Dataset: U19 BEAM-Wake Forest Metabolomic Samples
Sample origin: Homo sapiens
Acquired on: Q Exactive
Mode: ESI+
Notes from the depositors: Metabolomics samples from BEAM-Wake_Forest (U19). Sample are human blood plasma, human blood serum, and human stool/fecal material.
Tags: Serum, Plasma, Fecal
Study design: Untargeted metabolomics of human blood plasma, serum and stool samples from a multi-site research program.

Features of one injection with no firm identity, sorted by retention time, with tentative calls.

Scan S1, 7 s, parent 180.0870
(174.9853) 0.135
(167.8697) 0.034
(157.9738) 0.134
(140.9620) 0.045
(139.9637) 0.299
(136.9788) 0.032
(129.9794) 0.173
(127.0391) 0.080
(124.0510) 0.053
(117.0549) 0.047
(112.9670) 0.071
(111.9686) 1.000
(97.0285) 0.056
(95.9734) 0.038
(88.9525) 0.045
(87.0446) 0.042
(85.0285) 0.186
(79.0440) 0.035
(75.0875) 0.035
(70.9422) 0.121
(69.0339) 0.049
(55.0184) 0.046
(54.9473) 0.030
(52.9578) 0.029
Tentative composition C6H14NO5+. Much of the strong signal is not assigned to this ion.

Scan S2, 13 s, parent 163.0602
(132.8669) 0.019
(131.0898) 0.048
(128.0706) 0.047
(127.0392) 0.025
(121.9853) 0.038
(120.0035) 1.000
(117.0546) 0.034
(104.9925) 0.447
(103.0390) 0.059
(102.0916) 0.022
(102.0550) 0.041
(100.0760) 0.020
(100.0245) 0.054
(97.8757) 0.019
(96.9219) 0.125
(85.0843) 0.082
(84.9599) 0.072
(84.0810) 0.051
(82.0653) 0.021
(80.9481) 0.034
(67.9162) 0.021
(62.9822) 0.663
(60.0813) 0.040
Tentative composition C6H11O5+. Much of the strong signal is not assigned to this ion.

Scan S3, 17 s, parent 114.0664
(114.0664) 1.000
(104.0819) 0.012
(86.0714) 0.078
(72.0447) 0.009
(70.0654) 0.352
Ion formula C4H8N3O+; adduct and structure open.

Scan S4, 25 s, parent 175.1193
(175.1192) 0.907 <C6H15N4O2+ precursor>
(160.0757) 0.773
(159.0765) 0.184
(158.0925) 0.241 <C6H12N3O2+>
(158.0601) 0.032
(158.0028) 0.027
(157.1086) 0.049 <C6H13N4O+>
(151.9371) 0.058
(144.0659) 0.022
(133.9268) 0.046
(130.0979) 0.274 <C5H12N3O+>
(130.0655) 0.023
(129.0183) 0.024
(128.9511) 0.023
(126.0552) 0.038
(125.0027) 0.048
(117.0742) 0.045
(116.0708) 0.809 <C5H10NO2+ from *CCCC(N)C(=O)O>
(115.0868) 0.059 <C5H11N2O+>
(114.0552) 0.022
(113.0711) 0.108 <C5H9N2O+>
(112.0871) 0.084 <C5H10N3+>
(106.9921) 0.039
(85.0285) 0.062 <C4H5O2+>
(72.0810) 0.059 <C4H10N+>
(71.0688) 0.033
(70.0654) 1.000 <C4H8N+>
(60.0561) 0.720
Likely Arginine, NC(N)=NCCCC(N)C(=O)O (C6H14N4O2, [M+H]+). Class: Carboxylic acids and derivatives. Estimated probability 0.79.
Possible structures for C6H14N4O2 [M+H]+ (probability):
  Arginine, NC(N)=NCCCC(N)C(=O)O: 0.79
  something else: 0.21

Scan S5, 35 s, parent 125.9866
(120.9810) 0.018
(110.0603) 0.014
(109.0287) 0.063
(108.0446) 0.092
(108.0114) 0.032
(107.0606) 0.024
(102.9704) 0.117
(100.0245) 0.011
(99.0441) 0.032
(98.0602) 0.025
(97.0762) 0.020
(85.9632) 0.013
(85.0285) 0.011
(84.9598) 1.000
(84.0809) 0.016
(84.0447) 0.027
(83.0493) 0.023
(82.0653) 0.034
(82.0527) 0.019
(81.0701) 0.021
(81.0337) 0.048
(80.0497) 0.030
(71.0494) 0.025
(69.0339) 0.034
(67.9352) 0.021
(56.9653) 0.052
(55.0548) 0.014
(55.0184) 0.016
Probably not a sample metabolite as such: calcium adduct ion, CaC3H4NO2+. Estimated probability 0.65.

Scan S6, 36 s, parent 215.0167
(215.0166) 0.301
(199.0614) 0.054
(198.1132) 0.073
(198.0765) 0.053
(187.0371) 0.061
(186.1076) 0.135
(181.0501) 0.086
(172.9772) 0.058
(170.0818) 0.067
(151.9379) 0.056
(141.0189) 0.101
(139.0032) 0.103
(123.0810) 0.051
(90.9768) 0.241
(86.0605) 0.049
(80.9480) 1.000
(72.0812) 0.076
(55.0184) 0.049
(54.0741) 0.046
Reads as inorganic or metal-containing ion. A better scan would help confirm this. Estimated probability 0.78.

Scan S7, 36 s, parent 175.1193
(175.1193) 0.915 <C6H15N4O2+ precursor>
(159.0764) 0.215
(159.0656) 0.169
(159.0478) 0.082
(158.0926) 0.194 <C6H12N3O2+>
(158.0030) 0.083
(157.1086) 0.054 <C6H13N4O+>
(151.9371) 0.101
(146.9617) 0.067
(141.0550) 0.089
(135.9458) 0.079
(133.9268) 0.096
(130.0979) 0.252 <C5H12N3O+>
(128.9511) 0.238
(125.0028) 0.189
(117.0742) 0.053
(116.0709) 0.681 <C5H10NO2+ from *CCCC(N)C(=O)O>
(113.0712) 0.113 <C5H9N2O+>
(113.0600) 0.091
(112.0871) 0.093 <C5H10N3+>
(106.9921) 0.181
(92.9003) 0.049
(87.0264) 0.134
(72.0811) 0.124 <C4H10N+>
(71.0687) 0.053
(70.0655) 1.000 <C4H8N+>
(60.0561) 0.712
(55.9349) 0.049
Likely Arginine, NC(N)=NCCCC(N)C(=O)O (C6H14N4O2, [M+H]+). Class: Carboxylic acids and derivatives. Estimated probability 0.88.
Possible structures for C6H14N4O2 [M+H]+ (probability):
  Arginine, NC(N)=NCCCC(N)C(=O)O: 0.88
  something else: 0.12

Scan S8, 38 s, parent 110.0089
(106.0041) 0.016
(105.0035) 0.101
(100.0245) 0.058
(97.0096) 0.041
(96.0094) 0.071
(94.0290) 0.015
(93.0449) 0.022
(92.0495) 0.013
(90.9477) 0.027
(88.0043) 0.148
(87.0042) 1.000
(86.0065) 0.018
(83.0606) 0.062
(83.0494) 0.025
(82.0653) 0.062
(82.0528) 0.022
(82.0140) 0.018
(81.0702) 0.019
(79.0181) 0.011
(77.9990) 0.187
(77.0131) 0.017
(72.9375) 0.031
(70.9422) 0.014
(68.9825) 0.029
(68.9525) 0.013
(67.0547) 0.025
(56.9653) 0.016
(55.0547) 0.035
Probably not a sample metabolite as such: magnesium adduct ion, MgC3H4NO2+. Estimated probability 0.94.
